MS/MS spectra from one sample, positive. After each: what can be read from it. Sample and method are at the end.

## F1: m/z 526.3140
Top [above 50% of base peak]	184.074 [C5H15NO4P+], 341.305 [C21H41O3+]
High [20-50%]	342.308
Mid [5-20%]	98.984 [H4O4P+], 104.107 [C5H14NO+], 155.010 [C3H8O5P+], 173.021 [C3H10O6P+], 185.076, 354.299 [C21H40NO3+], 524.370
Low [below 5%]	125.000 [C2H6O4P+], 267.266 [C18H35O+], 421.270, 506.359
Result: A weak lead: LPS 18:0, C24H48NO9P, [M+H]+. RT 572 s.

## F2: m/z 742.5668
Top [above 50% of base peak]	184.074
High [20-50%]	146.982
Mid [5-20%]	124.998, 239.231, 279.268 [C19H35O+], 537.519, 538.515 [C34H68NO3+], 557.497, 605.557, 681.479, 683.500 [C39H72O7P+ (loss of C3H9N)], 684.491 [C38H71NO7P+ (loss of C4H10)], 740.545, 742.568 [C42H81NO7P+ precursor]
Result: Likely the lipid PC O-34:3 (C42H80NO7P, [M+H]+). A better scan would help confirm this. RT 732 s.

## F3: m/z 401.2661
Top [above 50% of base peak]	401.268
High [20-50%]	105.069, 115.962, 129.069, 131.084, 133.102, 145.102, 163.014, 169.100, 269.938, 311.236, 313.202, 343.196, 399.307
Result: Ion formula probably C25H37O4+. A better scan would help confirm this. Much of the strong signal is not assigned to this ion. RT 612 s.

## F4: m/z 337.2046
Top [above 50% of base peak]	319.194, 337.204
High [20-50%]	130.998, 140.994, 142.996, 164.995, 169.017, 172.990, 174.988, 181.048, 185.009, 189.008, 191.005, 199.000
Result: Neutral losses: H2O to 319.194. RT 663 s.

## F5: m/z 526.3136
Top [above 50% of base peak]	184.074 [C5H15NO4P+], 341.305 [C21H41O3+]
High [20-50%]	342.307
Mid [5-20%]	98.984 [H4O4P+], 104.107 [C5H14NO+], 124.999 [C2H6O4P+], 155.010 [C3H8O5P+], 173.021 [C3H10O6P+], 185.075, 354.300 [C21H40NO3+], 524.369
Low [below 5%]	308.295, 343.307, 421.269 [C21H42O6P+]
Result: A weak lead: LPS 18:0, C24H48NO9P, [M+H]+. RT 574 s.

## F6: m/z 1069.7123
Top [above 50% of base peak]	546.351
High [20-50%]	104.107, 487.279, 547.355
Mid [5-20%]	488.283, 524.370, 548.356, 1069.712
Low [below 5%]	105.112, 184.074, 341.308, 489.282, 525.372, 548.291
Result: Composition C52H108N2NaO14P2+; not identified further. Much of the strong signal is not assigned to this ion. RT 570 s.

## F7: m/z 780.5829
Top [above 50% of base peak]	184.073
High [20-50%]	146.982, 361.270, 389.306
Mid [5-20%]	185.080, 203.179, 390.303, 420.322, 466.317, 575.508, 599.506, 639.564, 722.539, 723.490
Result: Neutral losses: C2H8NO4P to 639.564. RT 691 s.

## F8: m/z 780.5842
Top [above 50% of base peak]	184.073 [C5H15NO4P+]
High [20-50%]	361.271 [C23H37O3+], 641.589 [C43H77O3+]
Mid [5-20%]	146.981, 185.077, 203.177 [C15H23+], 362.274, 389.304 [C25H41O3+], 420.322, 598.546, 639.565, 642.581 [C42H76NO3+], 722.543 [C42H77NO6P+ (loss of C3H6O)], 723.545
Result: Ion formula probably C45H83NO7P+. RT 726 s.

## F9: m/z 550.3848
Top [above 50% of base peak]	184.073 [C5H15NO4P+]
Mid [5-20%]	104.107 [C5H14NO+], 125.001, 258.108 [C8H21NO6P+], 367.322, 461.259, 462.263, 550.384 [C28H57NO7P+ precursor]
Low [below 5%]	185.076, 253.997, 335.176, 368.326, 532.374 [C28H55NO6P+ (loss of H2O)], 533.384
Result: A weak lead: LPC 20:1, C28H56NO7P, [M+H]+. RT 580 s.

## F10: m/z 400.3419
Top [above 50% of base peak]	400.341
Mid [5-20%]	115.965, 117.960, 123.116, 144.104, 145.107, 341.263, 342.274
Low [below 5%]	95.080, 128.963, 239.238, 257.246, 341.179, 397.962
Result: Composition C23H46NO4+; not identified further. RT 551 s.

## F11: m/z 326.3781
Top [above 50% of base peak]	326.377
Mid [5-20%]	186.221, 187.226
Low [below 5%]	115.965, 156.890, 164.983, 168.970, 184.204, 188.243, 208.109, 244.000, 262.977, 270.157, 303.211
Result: [M]+ of C22H48N; a weak lead is Didecyl-dimethylammonium, CCCCCCCCCC[N+](C)(C)CCCCCCCCCC or something close to it. RT 613 s.

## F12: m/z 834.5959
Top [above 50% of base peak]	184.073 [C5H15NO4P+]
High [20-50%]	146.983 [C4H4O4P+], 651.528, 775.524 [C45H76O8P+ (loss of C3H9N)], 834.592 [C48H85NO8P+ precursor]
Mid [5-20%]	185.081 [C9H13O4+], 575.496, 576.673, 612.847, 627.512 [C37H72O5P+], 629.546 [C41H73O4+], 652.537, 776.532 [C45H77O8P+•], 832.593
Result: Likely the lipid PC 40:6 (C48H84NO8P, [M+H]+). RT 718 s.

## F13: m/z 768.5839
Top [above 50% of base peak]	146.981 [C2H5NaO4P+], 184.074, 709.509 [C39H75NaO7P+ (loss of C3H9N)], 768.587 [C42H84NNaO7P+ precursor]
High [20-50%]	563.533, 565.519, 710.505 [C38H74NNaO7P+ (loss of C4H10)]
Mid [5-20%]	631.546, 707.485, 708.505, 710.519, 711.491, 712.515, 766.571
Result: Ion formula probably C42H84NNaO7P+. Class: Glycerophospholipids. RT 735 s.

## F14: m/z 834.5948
Top [above 50% of base peak]	146.982, 184.072 [C5H15NO4P+], 834.593 [C48H85NO8P+ precursor]
High [20-50%]	651.528, 652.534, 775.524 [C45H76O8P+ (loss of C3H9N)], 776.523 [C44H75NO8P+ (loss of C4H10)]
Mid [5-20%]	629.553, 649.514, 650.514, 653.536, 773.509, 777.530, 832.578
Result: Ion C48H85NO8P+, likely [M+H]+ of C48H84NO8P; structure open. A better scan would help confirm this. RT 733 s.

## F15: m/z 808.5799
Top [above 50% of base peak]	146.982 [C2H5NaO4P+], 184.073, 625.514, 749.506 [C41H75NaO8P+ (loss of C3H9N)], 808.580 [C44H84NNaO8P+ precursor]
High [20-50%]	603.532, 626.514, 750.511 [C41H76NaO8P+•]
Mid [5-20%]	185.077, 465.236 [C23H39NaO6P+], 466.239, 604.535, 751.513
Low [below 5%]	627.523
Result: Ion formula probably C44H84NNaO8P+. A better scan would help confirm this. RT 694 s.

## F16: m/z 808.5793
Top [above 50% of base peak]	184.073
High [20-50%]	146.982 [C2H5NaO4P+], 808.574 [C44H84NNaO8P+ precursor]
Mid [5-20%]	625.512, 626.517, 665.577, 749.504 [C41H75NaO8P+ (loss of C3H9N)], 750.508
Low [below 5%]	185.076, 361.276, 502.324, 603.531, 666.591, 751.537
Result: Ion formula probably C44H84NNaO8P+. A better scan would help confirm this. RT 689 s.

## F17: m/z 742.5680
Top [above 50% of base peak]	184.073 [C5H15NO4P+]
Mid [5-20%]	146.981, 537.516, 605.552 [C39H73O4+], 681.481, 683.492, 684.500 [C38H71NO7P+ (loss of C4H10)], 742.564
Low [below 5%]	124.999 [C2H6O4P+], 181.835, 185.076, 538.521, 680.520, 740.558
Result: Likely the lipid PC O-34:3 (C42H80NO7P, [M+H]+). RT 754 s.

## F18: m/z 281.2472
Top [above 50% of base peak]	105.069 [C8H9+], 109.100 [C8H13+], 133.100 [C10H13+], 147.115
High [20-50%]	91.054 [C7H7+], 95.085 [C7H11+], 107.084, 119.085 [C9H11+], 123.116 [C9H15+], 135.117 [C10H15+], 137.096 [C9H13O+], 149.134, 161.133, 189.166
Result: Composition C18H33O2+; not identified further. A better scan would help confirm this. RT 661 s.

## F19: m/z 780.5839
Top [above 50% of base peak]	184.074 [C5H15NO4P+]
High [20-50%]	146.983 [C4H4O4P+], 361.273 [C23H37O3+], 389.304 [C25H41O3+]
Mid [5-20%]	362.279, 420.320 [C22H47NO4P+], 505.350, 506.357 [C26H53NO6P+], 597.481 [C32H70O7P+], 598.546, 599.513, 641.576, 721.483, 723.480
Result: Ion formula probably C45H83NO7P+. RT 673 s.

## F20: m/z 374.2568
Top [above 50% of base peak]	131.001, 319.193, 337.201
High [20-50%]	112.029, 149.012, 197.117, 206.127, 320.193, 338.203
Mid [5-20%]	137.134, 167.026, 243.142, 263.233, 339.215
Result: Unknown. RT 610 s.

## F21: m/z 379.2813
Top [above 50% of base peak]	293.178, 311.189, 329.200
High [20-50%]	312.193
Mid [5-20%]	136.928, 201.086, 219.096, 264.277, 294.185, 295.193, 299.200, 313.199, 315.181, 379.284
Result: Ion formula probably C23H39O4+. A better scan would help confirm this. Much of the strong signal is not assigned to this ion. RT 643 s.

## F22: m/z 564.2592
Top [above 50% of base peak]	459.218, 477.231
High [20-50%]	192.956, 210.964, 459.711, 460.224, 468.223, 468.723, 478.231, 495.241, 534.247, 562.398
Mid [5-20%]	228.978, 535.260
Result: Neutral losses: CH2O to 534.247. RT 572 s.

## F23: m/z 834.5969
Top [above 50% of base peak]	184.073 [C5H15NO4P+]
High [20-50%]	775.525 [C45H76O8P+ (loss of C3H9N)], 834.589 [C48H85NO8P+ precursor]
Mid [5-20%]	146.981, 437.222, 575.504 [C37H67O4+], 576.515, 629.543, 644.420, 649.525, 650.504, 651.525, 652.529, 776.520 [C44H75NO8P+ (loss of C4H10)]
Result: Ion C48H85NO8P+, likely [M+H]+ of C48H84NO8P; structure open. RT 716 s.

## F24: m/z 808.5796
Top [above 50% of base peak]	146.982 [C2H5NaO4P+], 184.074, 625.513, 749.506 [C41H75NaO8P+ (loss of C3H9N)], 808.579 [C44H84NNaO8P+ precursor]
High [20-50%]	603.535, 626.516, 750.510
Mid [5-20%]	164.993 [C2H7NaO5P+], 465.234 [C23H39NaO6P+], 604.534, 751.513
Low [below 5%]	147.985, 185.079
Result: Ion formula probably C44H84NNaO8P+. A better scan would help confirm this. RT 692 s.

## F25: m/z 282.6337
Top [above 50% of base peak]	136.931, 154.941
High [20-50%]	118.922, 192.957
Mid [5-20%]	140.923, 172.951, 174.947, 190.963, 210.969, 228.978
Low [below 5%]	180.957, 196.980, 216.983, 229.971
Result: Reads as inorganic or metal-containing ion. RT 564 s.

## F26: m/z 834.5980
Top [above 50% of base peak]	184.073 [C5H15NO4P+], 834.596 [C48H85NO8P+ precursor]
High [20-50%]	146.981, 650.585, 651.529, 774.571, 775.523 [C45H76O8P+ (loss of C3H9N)], 776.526 [C44H75NO8P+ (loss of C4H10)]
Mid [5-20%]	185.076, 575.511, 629.547 [C41H73O4+], 630.550, 649.519, 652.537
Result: Likely the lipid PC 40:6 (C48H84NO8P, [M+H]+). RT 765 s.

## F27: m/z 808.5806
Top [above 50% of base peak]	146.982 [C2H5NaO4P+], 625.514, 749.507 [C41H75NaO8P+ (loss of C3H9N)], 808.578 [C44H84NNaO8P+ precursor]
High [20-50%]	184.073, 603.534, 626.519, 750.509
Mid [5-20%]	604.539, 627.517, 751.513
Low [below 5%]	465.237 [C23H39NaO6P+], 505.257, 605.540
Result: Composition C44H84NNaO8P+; not identified further. RT 657 s.

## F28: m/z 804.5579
Top [above 50% of base peak]	184.073 [C5H15NO4P+]
High [20-50%]	146.981, 603.531 [C39H71O4+], 625.517, 665.586 [C45H77O3+], 749.507 [C43H74O8P+ (loss of C3H5N)], 804.558 [C46H79NO8P+ precursor]
Mid [5-20%]	185.077, 465.235, 621.484, 624.556 [C38H74NO5+], 666.567, 748.545, 802.570
Result: Ion C46H79NO8P+, likely [M+H]+ of C46H78NO8P; structure open. A better scan would help confirm this. RT 754 s.

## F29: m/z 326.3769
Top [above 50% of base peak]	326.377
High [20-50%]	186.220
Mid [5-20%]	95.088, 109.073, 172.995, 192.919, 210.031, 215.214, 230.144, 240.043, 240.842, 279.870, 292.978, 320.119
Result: Ion formula probably C22H48N+. RT 618 s.

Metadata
Organism: Mus musculus
MS platform: maXis
Preparation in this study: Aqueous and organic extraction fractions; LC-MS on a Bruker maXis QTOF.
Extract: aqueous
Study: Mouse dataset
